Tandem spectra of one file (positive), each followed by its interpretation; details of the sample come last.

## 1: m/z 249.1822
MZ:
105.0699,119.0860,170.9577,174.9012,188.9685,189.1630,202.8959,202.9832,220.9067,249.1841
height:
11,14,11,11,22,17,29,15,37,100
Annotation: Reads as inorganic or metal-containing ion. Estimated probability 0.80. The spectrum may be mixed. RT = 825 s Collision energy 32.

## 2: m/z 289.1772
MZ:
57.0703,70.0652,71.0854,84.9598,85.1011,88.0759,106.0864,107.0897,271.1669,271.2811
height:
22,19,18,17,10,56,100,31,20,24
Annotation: Fragments with one fitting formula: 106.0864 C4H12NO2+, 88.0759 C4H10NO+, 57.0703 C4H9+. The spectrum may be mixed. RT = 825 s Collision energy 32.

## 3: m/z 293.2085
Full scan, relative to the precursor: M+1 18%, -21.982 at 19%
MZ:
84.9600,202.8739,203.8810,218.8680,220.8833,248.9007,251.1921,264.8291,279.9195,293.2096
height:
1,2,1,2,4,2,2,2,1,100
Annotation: Reads as inorganic or metal-containing ion. This scan alone may not settle the call. Estimated probability 0.78. RT = 825 s Collision energy 32.

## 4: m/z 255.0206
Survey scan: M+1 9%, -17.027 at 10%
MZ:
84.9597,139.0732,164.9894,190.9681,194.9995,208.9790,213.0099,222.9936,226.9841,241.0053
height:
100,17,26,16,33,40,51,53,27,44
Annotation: Likely calcium adduct ion: CaC6H15O6S+. Estimated probability 0.57. RT = 825 s Collision energy 32.

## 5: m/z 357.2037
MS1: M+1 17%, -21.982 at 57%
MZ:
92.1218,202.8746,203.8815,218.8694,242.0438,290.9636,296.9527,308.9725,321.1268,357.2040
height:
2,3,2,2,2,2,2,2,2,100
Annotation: Tentative composition C20H30NaO4+. This scan alone may not settle the call. RT = 825 s Collision energy 32.

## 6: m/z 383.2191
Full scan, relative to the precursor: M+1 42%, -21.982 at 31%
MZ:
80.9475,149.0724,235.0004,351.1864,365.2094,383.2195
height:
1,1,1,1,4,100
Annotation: Tentative composition C22H32NaO4+. RT = 825 s Collision energy 32.

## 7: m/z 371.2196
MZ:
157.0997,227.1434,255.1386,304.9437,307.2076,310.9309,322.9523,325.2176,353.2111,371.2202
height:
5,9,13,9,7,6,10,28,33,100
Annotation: Tentative composition C21H32NaO4+. This ion alone may not settle the call. The spectrum may be mixed. RT = 826 s Collision energy 32.

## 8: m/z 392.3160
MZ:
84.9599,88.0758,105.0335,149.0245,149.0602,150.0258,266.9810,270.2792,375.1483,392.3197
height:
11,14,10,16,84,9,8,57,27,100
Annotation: Fragments with one fitting formula: 88.0758 C4H10NO+. RT = 826 s Collision energy 32.

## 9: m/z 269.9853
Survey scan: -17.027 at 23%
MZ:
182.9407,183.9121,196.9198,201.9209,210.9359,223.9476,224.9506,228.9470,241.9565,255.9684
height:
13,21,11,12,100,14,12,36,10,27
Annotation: Reads as inorganic or metal-containing ion. Estimated probability 0.80. RT = 826 s Collision energy 32.

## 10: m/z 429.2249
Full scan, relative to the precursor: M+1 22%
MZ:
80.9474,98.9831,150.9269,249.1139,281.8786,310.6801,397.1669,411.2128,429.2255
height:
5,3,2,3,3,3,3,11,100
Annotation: Tentative composition C23H34NaO6+. This ion alone may not settle the call. RT = 827 s Collision energy 32.

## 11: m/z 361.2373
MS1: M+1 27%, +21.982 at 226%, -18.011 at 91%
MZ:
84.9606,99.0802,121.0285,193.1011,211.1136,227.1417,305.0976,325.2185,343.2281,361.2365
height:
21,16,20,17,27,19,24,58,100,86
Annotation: Main product ions: 343.2281 C22H31O3+, 121.0285 C7H5O2+. Ion formula C22H33O4+; adduct and structure open. RT = 827 s Collision energy 32.

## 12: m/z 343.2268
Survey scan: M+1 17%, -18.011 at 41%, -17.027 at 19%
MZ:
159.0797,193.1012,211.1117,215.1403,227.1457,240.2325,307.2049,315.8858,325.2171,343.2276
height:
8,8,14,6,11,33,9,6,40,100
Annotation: Ion C22H31O3+, likely [M+H]+ of C22H30O3; structure open. RT = 827 s Collision energy 32.

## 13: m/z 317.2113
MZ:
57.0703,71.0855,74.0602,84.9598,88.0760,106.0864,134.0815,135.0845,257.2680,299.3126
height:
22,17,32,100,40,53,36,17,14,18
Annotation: Fragments with one fitting formula: 106.0864 C4H12NO2+, 88.0760 C4H10NO+, 74.0602 C3H8NO+. The spectrum may be mixed. RT = 827 s Collision energy 32.

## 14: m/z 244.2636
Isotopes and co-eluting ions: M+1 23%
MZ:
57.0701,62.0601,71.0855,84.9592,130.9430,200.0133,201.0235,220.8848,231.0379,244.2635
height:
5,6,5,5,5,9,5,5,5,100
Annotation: Fragment formulas: 62.0601 C2H8NO+, 57.0701 C4H9+. Ion C15H34NO+, likely [M+H]+ of C15H33NO; structure open. RT = 827 s Collision energy 32.

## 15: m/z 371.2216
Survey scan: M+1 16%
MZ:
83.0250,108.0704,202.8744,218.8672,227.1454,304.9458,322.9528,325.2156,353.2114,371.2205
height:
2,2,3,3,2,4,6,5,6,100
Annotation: Fragment formulas: 353.2114 C23H29O3+, 325.2156 C22H29O2+. Tentative composition C23H31O4+. RT = 827 s Collision energy 32.

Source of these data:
Species: Homo sapiens
MS platform: Thermo Q Exactive HF-X Orbitrap
Preparation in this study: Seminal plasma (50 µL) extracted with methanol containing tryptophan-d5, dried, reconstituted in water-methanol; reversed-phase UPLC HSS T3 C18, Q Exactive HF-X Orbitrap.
Clinical group: normal semen quality
Material: seminal plasma
Birth outcome: Live birth
Sample: seminal quality: NSQ
Data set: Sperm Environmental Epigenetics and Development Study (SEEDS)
